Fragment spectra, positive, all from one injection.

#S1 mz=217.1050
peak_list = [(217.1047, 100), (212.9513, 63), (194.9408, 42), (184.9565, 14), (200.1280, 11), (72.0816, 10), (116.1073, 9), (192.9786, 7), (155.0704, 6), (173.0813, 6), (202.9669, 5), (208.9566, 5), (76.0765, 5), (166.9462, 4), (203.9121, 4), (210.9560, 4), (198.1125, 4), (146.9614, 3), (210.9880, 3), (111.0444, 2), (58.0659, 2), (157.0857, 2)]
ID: Fragments with one fitting formula: 76.0765 C3H10NO+, 72.0816 C4H10N+. Observed at 2.3 min.

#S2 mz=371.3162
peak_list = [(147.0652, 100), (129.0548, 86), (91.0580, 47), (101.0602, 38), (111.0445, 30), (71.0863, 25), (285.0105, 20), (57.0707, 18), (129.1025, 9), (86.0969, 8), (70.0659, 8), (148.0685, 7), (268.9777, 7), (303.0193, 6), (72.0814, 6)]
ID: [M+H]+ of C22H42O4; probably Di(2-ethylhexyl) adipate, CCCCC(CC)COC(=O)CCCCC(=O)OCC(CC)CCCC or a near isomer. Likely class: Fatty Acyls. Observed at 2.4 min.
Structure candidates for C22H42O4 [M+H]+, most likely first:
Di(2-ethylhexyl) adipate, CCCCC(CC)COC(=O)CCCCC(=O)OCC(CC)CCCC (0.35)
Dioctyl adipate, CCCCCCCCOC(=O)CCCCC(=O)OCCCCCCCC (0.07)
something else (0.58)
Peaks:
147.0652 C6H11O4+
129.0548 C6H9O3+
111.0445 C6H7O2+
101.0602 C5H9O2+
71.0863 C5H11+
57.0707 C4H9+

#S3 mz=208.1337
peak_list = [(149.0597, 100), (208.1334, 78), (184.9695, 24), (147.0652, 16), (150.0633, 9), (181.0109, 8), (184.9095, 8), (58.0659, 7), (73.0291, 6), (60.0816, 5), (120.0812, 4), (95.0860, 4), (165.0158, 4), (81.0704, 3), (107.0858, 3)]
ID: Tentative composition C12H18NO2+. Observed at 2.4 min.
Peaks:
208.1334 C12H18NO2+ precursor
149.0597 C9H9O2+ (C3H9N lost)
120.0812 C8H10N+ (C4H8O2 lost)
73.0291 C3H5O2+
60.0816 C3H10N+
58.0659 C3H8N+

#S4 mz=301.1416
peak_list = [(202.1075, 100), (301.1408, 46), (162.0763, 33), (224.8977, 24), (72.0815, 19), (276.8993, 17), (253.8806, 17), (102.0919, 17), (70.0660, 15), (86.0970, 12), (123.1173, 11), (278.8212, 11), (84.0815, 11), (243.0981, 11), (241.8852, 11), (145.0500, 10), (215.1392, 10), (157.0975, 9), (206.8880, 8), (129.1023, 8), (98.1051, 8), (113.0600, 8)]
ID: Fragments with one fitting formula: 157.0975 C7H13N2O2+, 145.0500 C6H9O4+, 129.1023 C6H13N2O+, 123.1173 C9H15+, 113.0600 C6H9O2+, 102.0919 C5H12NO+, 86.0970 C5H12N+, 84.0815 C5H10N+, 72.0815 C4H10N+, 70.0660 C4H8N+. Observed at 2.4 min.

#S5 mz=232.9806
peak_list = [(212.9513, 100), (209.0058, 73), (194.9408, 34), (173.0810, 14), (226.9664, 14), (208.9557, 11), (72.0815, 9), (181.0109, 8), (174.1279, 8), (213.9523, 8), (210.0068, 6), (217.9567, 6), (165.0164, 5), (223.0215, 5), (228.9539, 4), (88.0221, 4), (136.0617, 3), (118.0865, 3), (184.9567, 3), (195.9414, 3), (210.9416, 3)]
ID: Unassigned. Observed at 2.4 min.

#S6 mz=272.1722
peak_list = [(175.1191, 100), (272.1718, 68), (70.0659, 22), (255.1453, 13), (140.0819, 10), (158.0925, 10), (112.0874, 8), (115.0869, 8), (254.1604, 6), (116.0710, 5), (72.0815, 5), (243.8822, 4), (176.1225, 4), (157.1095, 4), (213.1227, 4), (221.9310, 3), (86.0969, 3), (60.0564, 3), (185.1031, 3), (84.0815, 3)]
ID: [M+H]+ of C11H21N5O3; a weak lead is Prolylarginine, N=C(N)NCCCC(NC(=O)C1CCCN1)C(=O)O or something close to it. Likely class: Carboxylic acids and derivatives. Observed at 2.4 min.
Structure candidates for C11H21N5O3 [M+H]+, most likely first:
Prolylarginine, N=C(N)NCCCC(NC(=O)C1CCCN1)C(=O)O (0.61)
something else (0.39)
Peaks:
272.1718 C11H22N5O3+ precursor
255.1453 C11H19N4O3+ (NH3 lost)
175.1191 C6H15N4O2+ (C5H7NO lost)
158.0925 C6H12N3O2+
157.1095 C6H13N4O+
140.0819 C6H10N3O+
116.0710 C5H10NO2+
115.0869 C5H11N2O+
112.0874 C5H10N3+
72.0815 C4H10N+
70.0659 C4H8N+

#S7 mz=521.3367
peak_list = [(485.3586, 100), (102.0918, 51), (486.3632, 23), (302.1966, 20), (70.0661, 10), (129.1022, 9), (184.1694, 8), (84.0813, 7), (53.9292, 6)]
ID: Fragments with one fitting formula: 102.0918 C5H12NO+, 84.0813 C5H10N+. Observed at 2.5 min.

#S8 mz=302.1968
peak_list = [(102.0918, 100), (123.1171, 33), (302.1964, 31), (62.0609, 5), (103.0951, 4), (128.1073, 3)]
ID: [M+H]+ of C15H27NO5; best candidate, uncertain: CC1(C)CC(OC(=O)CCC(=O)O)CC(C)(C)N1CCO. Observed at 2.5 min.
Structure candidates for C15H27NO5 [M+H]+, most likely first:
CC1(C)CC(OC(=O)CCC(=O)O)CC(C)(C)N1CCO (0.66)
CC1(C)CC(O)CC(C)(C)N1CCOC(=O)CCC(=O)O (0.05)
CCON1C(C)(C)CC(OC(=O)CCC(=O)O)CC1(C)C (0.04)
CC(O)N1C(C)(C)CC(OC(=O)CCC(=O)O)CC1(C)C (0.03)
something else (0.22)
Peaks:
302.1964 C15H28NO5+ precursor
123.1171 C9H15+
102.0918 C5H12NO+
62.0609 C2H8NO+

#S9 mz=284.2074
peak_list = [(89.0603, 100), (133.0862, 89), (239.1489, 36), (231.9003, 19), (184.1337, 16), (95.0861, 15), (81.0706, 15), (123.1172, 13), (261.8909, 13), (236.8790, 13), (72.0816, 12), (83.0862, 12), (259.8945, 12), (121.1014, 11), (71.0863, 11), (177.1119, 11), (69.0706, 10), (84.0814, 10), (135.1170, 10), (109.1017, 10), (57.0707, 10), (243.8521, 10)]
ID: C12H30NO6+; most likely C12H26O6 as [M+NH4]+. No structure assigned. Likely class: Organooxygen compounds. This scan alone may not settle the call. Observed at 2.5 min.
Structure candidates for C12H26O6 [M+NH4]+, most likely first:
3,6,9,12,15-Pentaoxaheptadecan-1-ol, CCOCCOCCOCCOCCOCCO (0.44)
something else (0.56)
Peaks:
239.1489 C10H23O6+ (C2H7N lost)
184.1337 C10H18NO2+
135.1170 C10H15+
133.0862 C6H13O3+
123.1172 C9H15+
121.1014 C9H13+
109.1017 C8H13+
95.0861 C7H11+
89.0603 C4H9O2+
83.0862 C6H11+
81.0706 C6H9+
71.0863 C5H11+
69.0706 C5H9+
57.0707 C4H9+

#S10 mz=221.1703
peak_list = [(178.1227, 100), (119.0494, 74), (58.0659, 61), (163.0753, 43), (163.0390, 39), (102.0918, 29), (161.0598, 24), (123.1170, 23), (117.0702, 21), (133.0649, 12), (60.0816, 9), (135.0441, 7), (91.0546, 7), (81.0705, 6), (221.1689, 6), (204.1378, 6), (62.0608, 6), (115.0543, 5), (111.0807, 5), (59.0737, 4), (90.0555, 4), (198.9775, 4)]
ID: Fragments with one fitting formula: 102.0918 C5H12NO+, 62.0608 C2H8NO+, 60.0816 C3H10N+, 58.0659 C3H8N+. Observed at 2.5 min.

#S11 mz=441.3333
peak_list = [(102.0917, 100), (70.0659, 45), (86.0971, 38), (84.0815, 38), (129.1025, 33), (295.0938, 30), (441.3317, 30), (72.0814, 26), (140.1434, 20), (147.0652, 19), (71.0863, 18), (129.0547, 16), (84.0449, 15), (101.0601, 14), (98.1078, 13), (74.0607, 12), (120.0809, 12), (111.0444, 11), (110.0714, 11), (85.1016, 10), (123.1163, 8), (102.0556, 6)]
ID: Fragments with one fitting formula: 140.1434 C9H18N+, 129.1025 C6H13N2O+, 129.0547 C6H9O3+, 120.0809 C8H10N+, 111.0444 C6H7O2+, 110.0714 C5H8N3+, 102.0917 C5H12NO+, 102.0556 C4H8NO2+, 101.0601 C5H9O2+, 86.0971 C5H12N+, 85.1016 C6H13+, 84.0815 C5H10N+, 84.0449 C4H6NO+, 74.0607 C3H8NO+, 72.0814 C4H10N+, 71.0863 C5H11+, 70.0659 C4H8N+. Formula candidates: C24H45N2O5+ 0.19. Observed at 2.6 min.

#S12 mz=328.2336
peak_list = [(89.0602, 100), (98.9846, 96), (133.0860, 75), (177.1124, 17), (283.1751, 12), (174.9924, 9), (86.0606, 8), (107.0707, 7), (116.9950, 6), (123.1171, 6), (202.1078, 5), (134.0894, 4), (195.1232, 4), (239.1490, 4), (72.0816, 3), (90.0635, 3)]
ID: Tentative composition C14H34NO7+. Observed at 2.6 min.
Structure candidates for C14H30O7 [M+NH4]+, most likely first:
CCOCCOCCOCCOCCOCCOCCO (0.51)
something else (0.49)
Peaks:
283.1751 C12H27O7+ (C2H7N lost)
177.1124 C8H17O4+
133.0860 C6H13O3+
123.1171 C9H15+
107.0707 C4H11O3+
89.0602 C4H9O2+

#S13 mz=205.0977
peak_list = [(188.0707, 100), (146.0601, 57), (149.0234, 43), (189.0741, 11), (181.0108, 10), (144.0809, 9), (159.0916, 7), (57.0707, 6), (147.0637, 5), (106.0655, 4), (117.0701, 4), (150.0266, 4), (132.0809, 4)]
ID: [M+H]+ of C11H12N2O2, probably Tryptophan, NC(Cc1c[nH]c2ccccc12)C(=O)O. Likely class: Indoles and derivatives. Observed at 2.6 min.
Structure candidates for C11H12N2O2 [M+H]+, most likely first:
Tryptophan, NC(Cc1c[nH]c2ccccc12)C(=O)O (0.81)
something else (0.19)
Peaks:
188.0707 C11H10NO2+ (NH3 lost)
159.0916 C10H11N2+ tryptophan immonium
146.0601 C9H8NO+ (C2H5NO lost)
144.0809 C10H10N+ (CH3NO2 lost)
106.0655 C7H8N+ (C4H5NO2 lost)
57.0707 C4H9+

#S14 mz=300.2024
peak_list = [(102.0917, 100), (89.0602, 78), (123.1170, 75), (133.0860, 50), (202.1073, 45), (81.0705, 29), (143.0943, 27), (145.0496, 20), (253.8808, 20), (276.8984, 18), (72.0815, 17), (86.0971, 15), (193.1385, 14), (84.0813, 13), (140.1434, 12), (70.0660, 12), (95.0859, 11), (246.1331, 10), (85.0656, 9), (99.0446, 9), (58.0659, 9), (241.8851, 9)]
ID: Fragments with one fitting formula: 99.0446 C5H7O2+, 95.0859 C7H11+, 89.0602 C4H9O2+, 86.0971 C5H12N+, 85.0656 C5H9O+, 84.0813 C5H10N+, 81.0705 C6H9+, 72.0815 C4H10N+, 70.0660 C4H8N+, 58.0659 C3H8N+. Observed at 2.6 min.

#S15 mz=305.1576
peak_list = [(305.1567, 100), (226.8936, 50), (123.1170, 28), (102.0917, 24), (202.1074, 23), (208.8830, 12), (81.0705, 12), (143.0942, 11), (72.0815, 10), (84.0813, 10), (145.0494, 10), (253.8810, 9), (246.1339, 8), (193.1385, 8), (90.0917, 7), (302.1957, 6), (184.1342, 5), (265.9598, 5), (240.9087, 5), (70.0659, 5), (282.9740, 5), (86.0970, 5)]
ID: Fragments with one fitting formula: 123.1170 C9H15+, 102.0917 C5H12NO+, 90.0917 C4H12NO+, 86.0970 C5H12N+, 84.0813 C5H10N+, 81.0705 C6H9+, 72.0815 C4H10N+, 70.0659 C4H8N+. Observed at 2.6 min.

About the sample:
Organism or sample type: Mus musculus
Instrument: Q Exactive Plus
Run details: strain: Neuro-2a; dose: 0; material: cells; treatment: untreated control
Data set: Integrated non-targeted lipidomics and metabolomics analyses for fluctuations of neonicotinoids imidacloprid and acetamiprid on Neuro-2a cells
